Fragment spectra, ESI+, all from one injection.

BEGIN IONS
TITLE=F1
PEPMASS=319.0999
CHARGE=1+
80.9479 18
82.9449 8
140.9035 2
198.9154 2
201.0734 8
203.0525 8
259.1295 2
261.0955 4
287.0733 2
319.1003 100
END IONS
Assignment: Ion C11H20NaO9+, likely [M+Na]+ of C11H20O9; structure open. Observed at 5.6 min.

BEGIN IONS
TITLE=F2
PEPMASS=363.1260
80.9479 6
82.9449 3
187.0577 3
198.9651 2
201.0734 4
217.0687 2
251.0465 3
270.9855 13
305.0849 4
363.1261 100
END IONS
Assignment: Ion C13H24NaO10+, likely [M+Na]+ of C13H24O10; structure open. Observed at 5.6 min.

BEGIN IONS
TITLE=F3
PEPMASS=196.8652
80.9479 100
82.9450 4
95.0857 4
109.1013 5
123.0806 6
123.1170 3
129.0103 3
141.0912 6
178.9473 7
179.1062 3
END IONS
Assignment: No annotation. Observed at 5.6 min.

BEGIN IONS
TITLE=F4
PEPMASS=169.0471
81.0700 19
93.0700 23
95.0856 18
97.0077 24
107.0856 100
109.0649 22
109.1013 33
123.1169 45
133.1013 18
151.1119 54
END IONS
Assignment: Tentative composition C6H10NaO4+. Some main peaks are unassigned, so the spectrum may be mixed. Observed at 5.6 min.

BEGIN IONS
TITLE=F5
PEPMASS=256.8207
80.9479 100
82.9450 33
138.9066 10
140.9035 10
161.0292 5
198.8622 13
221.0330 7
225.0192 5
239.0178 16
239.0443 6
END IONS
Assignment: Likely inorganic or metal-containing ion. Observed at 5.6 min.

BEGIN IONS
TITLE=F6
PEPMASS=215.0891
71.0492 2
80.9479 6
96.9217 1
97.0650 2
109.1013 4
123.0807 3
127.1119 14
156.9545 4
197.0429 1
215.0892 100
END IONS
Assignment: Tentative composition C8H16NaO5+. The call may need more than this one scan. Observed at 5.6 min.
Fragment ions: 71.0492 = C4H7O+; 97.0650 = C6H9O+; 123.0807 = C8H11O+; 215.0892 = C8H16NaO5+ (precursor)

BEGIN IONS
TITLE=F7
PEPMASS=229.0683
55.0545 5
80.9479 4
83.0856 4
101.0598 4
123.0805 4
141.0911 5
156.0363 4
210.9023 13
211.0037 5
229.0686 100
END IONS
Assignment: The ion is C8H14NaO6+. A better scan would help confirm this. Observed at 5.6 min.

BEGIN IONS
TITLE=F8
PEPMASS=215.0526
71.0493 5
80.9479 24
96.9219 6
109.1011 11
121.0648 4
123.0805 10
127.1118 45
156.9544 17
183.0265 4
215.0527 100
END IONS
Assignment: Tentative composition C7H12NaO6+. Observed at 5.7 min.

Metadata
Source given for the study: environmental samples
Preparation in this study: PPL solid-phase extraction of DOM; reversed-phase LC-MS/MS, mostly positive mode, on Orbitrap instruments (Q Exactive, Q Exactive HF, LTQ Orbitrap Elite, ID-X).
Material: algae extract 15% in marine DOM
Method: laboratory 24
Extract: PPL solid-phase extraction
Dataset: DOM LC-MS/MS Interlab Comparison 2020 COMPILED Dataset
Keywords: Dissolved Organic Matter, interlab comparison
